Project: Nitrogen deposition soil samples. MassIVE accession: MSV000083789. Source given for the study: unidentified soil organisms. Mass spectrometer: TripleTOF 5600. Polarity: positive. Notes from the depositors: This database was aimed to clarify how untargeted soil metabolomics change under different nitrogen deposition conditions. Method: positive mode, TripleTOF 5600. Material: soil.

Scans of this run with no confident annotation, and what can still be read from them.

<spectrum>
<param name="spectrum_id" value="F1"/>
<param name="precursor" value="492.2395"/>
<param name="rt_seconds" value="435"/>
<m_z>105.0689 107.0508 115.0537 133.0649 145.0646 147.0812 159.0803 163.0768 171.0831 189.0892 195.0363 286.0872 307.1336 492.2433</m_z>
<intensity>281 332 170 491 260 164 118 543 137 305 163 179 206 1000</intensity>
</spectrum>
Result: By mass alone: 115.0537 C9H7+. Formula: undetermined. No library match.

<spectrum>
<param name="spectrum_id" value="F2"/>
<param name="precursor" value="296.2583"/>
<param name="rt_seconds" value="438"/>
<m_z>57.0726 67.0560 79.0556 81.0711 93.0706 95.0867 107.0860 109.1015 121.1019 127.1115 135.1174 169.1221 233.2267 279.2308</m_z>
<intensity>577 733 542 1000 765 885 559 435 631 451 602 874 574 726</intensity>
<ion>"" "" "" "" "C7H9+" "C7H11+" "C8H11+" "C8H13+" "C9H13+" "C8H15O+" "C10H15+" "C10H17O2+" "C17H29+ loss of CH5NO2" "C18H31O2+ loss of NH3"</ion>
</spectrum>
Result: Ion formula C18H34NO2+; adduct and structure open.

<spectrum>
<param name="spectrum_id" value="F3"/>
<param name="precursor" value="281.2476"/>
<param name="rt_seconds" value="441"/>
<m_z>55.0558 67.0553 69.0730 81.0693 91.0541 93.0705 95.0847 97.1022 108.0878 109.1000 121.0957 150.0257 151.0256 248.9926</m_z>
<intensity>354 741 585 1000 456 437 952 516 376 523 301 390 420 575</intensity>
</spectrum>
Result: Ion formula C18H33O2+; adduct and structure open. Much of the strong signal is not assigned to this ion.

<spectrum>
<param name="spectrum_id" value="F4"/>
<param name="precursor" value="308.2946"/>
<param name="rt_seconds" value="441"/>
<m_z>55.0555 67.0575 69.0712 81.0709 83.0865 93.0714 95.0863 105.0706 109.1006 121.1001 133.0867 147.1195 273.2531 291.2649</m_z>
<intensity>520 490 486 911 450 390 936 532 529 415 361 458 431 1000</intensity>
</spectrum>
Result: By mass alone: 105.0706 C8H9+, 95.0863 C7H11+, 83.0865 C6H11+, 81.0709 C6H9+. Formula: undetermined. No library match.

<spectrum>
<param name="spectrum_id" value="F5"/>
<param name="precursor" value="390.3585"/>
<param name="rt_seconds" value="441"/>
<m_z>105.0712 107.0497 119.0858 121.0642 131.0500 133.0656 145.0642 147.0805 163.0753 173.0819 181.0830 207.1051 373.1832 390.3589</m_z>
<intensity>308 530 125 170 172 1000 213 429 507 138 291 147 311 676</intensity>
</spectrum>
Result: Tentative composition C22H48NO4+.

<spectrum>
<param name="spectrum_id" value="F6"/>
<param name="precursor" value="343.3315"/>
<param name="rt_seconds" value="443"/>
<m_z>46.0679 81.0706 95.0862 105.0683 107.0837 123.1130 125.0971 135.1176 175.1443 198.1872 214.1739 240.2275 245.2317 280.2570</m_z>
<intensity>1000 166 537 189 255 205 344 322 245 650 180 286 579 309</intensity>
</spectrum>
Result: Ion formula C20H43N2O2+; adduct and structure open. This ion alone may not settle the call. Much of the strong signal is not assigned to this ion.

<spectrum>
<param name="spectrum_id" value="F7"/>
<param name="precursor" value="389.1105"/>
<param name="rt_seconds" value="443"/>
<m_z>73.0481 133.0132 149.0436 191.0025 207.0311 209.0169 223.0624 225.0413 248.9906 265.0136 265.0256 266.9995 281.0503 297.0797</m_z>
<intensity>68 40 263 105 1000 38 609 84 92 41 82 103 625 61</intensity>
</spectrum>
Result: Reads as siloxane background ion.

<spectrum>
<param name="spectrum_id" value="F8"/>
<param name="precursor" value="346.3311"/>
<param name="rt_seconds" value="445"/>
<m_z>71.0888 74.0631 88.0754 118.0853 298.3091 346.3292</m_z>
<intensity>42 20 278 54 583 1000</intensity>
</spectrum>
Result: Ranked ion formulas (unconfirmed): C20H44NO3+ 0.75. If C20H44NO3+: peaks explained: 298.3091 C19H40NO+, 88.0754 C4H10NO+. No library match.

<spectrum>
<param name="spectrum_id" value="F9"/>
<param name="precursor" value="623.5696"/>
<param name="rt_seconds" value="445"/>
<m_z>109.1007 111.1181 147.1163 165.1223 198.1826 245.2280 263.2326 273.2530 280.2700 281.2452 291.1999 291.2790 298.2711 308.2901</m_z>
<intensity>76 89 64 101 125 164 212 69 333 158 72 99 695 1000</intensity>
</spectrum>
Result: By mass alone: 147.1163 C11H15+, 109.1007 C8H13+. Formula: undetermined. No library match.

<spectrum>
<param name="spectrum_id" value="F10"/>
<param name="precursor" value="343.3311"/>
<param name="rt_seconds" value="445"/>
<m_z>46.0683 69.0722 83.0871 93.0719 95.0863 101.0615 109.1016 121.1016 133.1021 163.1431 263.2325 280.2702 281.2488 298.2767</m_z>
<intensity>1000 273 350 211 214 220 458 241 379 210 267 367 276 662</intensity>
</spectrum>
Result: Tentative composition C20H43N2O2+. This ion alone may not settle the call.

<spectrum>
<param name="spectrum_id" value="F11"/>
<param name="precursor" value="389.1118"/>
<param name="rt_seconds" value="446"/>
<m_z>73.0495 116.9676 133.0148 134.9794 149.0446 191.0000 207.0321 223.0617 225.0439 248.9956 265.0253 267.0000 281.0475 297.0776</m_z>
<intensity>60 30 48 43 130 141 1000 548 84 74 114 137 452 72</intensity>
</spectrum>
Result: Reads as siloxane background ion.

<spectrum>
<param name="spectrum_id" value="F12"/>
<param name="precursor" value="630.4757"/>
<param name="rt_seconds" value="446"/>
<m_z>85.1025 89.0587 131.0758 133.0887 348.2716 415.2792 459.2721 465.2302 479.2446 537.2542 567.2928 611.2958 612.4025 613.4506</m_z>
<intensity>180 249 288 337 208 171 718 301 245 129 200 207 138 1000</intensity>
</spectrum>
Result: Tentative composition C31H68NO11+. This scan alone may not settle the call.

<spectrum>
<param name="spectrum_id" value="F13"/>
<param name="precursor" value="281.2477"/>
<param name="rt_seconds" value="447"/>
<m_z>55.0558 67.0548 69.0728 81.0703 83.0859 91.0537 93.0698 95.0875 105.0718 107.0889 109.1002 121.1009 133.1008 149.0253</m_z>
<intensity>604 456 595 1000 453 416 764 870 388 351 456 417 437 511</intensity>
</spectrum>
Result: Ion formula C18H33O2+; adduct and structure open. This scan alone may not settle the call. Much of the strong signal is not assigned to this ion.

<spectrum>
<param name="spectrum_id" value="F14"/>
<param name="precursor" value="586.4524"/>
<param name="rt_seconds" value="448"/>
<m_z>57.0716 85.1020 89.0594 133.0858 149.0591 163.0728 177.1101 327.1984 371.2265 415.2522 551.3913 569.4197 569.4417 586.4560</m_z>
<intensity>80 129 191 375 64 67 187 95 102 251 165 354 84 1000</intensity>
<ion>"" "C6H13+" "C4H9O2+" "C6H13O3+" "C9H9O2+" "" "" "" "C16H35O9+" "C18H39O10+" "" "" "" "precursor"</ion>
</spectrum>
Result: Ion C29H64NO10+, likely [M+NH4]+ of C29H60O10; structure open. Class: Organooxygen compounds. This scan alone may not settle the call.
Candidates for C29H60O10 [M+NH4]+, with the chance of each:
- CCCCCCCCCCCOCCOCCOCCOCCOCCOCCOCCOCCOCCO: 22%
- CCCCCCCCCC(C)OCCOCCOCCOCCOCCOCCOCCOCCOCCO (in silico): 5%
- not listed: 73%

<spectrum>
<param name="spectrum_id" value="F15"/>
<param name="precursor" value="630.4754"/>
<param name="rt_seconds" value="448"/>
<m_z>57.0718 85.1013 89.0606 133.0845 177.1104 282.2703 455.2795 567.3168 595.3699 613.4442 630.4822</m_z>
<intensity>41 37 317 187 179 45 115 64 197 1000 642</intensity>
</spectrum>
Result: Ion formula C31H68NO11+; adduct and structure open. This scan alone may not settle the call.

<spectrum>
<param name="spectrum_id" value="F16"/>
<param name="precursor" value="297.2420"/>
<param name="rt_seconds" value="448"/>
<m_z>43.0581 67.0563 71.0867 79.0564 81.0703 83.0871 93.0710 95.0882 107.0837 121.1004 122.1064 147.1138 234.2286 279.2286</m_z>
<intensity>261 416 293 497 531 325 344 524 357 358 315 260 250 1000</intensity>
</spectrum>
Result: Ion formula C18H33O3+; adduct and structure open. Much of the strong signal is not assigned to this ion.

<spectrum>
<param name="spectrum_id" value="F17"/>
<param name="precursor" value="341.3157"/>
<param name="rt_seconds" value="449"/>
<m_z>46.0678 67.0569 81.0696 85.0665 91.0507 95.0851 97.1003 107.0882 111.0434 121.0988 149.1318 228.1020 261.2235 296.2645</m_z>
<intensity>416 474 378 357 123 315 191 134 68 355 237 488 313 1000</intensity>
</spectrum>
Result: Tentative composition C20H41N2O2+. Much of the strong signal is not assigned to this ion.

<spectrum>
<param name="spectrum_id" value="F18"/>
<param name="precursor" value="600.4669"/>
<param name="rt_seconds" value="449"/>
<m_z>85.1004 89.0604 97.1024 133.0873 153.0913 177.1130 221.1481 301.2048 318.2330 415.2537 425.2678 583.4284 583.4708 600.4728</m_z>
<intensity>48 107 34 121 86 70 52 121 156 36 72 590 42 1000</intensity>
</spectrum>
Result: Ion formula C30H66NO10+; adduct and structure open.

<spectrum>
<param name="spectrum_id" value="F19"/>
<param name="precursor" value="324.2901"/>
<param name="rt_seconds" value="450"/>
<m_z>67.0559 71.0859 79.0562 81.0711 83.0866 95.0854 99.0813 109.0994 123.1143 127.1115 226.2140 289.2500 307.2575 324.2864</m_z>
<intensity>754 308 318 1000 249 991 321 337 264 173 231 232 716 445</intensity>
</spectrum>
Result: Tentative composition C20H38NO2+. This scan alone may not settle the call.

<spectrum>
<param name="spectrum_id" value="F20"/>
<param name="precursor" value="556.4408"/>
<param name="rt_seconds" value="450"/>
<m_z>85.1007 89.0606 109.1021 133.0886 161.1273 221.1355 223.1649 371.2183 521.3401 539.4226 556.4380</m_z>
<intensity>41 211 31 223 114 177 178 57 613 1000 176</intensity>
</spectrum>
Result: Tentative composition C28H62NO9+. Much of the strong signal is not assigned to this ion.

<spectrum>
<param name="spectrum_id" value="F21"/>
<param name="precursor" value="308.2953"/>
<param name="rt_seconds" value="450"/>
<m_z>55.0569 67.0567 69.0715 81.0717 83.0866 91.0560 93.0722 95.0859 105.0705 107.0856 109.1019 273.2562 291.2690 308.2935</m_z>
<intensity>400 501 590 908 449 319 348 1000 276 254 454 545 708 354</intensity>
<ion>"" "" "" "" "C6H11+" "" "" "C7H11+" "C8H9+" "C8H11+" "C8H13+" "" "C20H35O+ loss of NH3" "precursor"</ion>
</spectrum>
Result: Ion C20H38NO+, likely [M+H]+ of C20H37NO; structure open.

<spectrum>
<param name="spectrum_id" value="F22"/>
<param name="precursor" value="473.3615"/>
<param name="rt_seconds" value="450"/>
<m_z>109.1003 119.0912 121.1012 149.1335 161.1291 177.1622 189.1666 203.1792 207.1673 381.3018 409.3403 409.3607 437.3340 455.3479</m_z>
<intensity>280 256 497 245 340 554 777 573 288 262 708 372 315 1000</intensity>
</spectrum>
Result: By mass alone: 149.1335 C11H17+, 121.1012 C9H13+. Formula: undetermined. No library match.

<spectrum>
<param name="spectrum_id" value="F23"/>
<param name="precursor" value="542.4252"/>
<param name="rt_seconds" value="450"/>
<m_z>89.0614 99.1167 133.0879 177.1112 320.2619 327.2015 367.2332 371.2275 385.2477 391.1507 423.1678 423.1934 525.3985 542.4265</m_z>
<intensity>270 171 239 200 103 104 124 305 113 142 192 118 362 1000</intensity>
<ion>"" "C7H15+" "" "C8H17O4+" "" "C14H31O8+" "" "C16H35O9+" "" "" "" "" "C27H57O9+ loss of NH3" "precursor"</ion>
</spectrum>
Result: Tentative composition C27H60NO9+.

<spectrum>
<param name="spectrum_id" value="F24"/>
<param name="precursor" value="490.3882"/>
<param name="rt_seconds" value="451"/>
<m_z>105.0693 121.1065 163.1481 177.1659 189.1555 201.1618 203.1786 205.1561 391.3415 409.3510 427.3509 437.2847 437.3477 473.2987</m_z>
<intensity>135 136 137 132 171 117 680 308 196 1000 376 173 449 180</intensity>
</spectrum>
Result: Ion formula C30H52NO4+; adduct and structure open. This scan alone may not settle the call. Much of the strong signal is not assigned to this ion.

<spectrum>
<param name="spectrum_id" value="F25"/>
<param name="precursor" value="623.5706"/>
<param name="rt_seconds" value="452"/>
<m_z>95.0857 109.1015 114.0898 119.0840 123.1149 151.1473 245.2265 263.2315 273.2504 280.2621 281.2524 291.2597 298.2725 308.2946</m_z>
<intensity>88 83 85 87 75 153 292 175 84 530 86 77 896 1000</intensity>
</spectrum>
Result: By mass alone: 109.1015 C8H13+, 95.0857 C7H11+. Formula: undetermined. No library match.

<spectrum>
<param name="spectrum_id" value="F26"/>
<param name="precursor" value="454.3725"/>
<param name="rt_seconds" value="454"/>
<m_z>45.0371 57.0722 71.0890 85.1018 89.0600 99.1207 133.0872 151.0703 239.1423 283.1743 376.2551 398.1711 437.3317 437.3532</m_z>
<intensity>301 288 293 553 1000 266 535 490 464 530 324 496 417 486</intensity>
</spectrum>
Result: Ion C23H52NO7+, likely [M+NH4]+ of C23H48O7; structure open.

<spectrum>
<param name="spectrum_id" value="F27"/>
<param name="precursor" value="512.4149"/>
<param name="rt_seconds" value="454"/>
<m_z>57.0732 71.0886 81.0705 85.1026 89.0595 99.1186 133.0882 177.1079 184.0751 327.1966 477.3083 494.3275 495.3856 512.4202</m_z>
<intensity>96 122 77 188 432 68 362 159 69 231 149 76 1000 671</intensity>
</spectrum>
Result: Tentative composition C26H58NO8+. This scan alone may not settle the call.

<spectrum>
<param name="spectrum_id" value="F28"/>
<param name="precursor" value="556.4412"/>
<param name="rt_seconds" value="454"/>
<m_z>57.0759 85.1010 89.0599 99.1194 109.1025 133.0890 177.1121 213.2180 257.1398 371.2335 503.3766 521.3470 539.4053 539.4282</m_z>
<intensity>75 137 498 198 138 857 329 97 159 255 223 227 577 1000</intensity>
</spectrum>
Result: Ion formula C28H62NO9+; adduct and structure open.

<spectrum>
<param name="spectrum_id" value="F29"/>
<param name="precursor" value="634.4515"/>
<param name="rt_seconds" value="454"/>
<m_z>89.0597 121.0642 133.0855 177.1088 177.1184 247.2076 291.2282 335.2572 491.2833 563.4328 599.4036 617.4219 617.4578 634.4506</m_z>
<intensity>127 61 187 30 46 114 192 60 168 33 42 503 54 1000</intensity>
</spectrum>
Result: Ion formula C33H64NO10+; adduct and structure open.
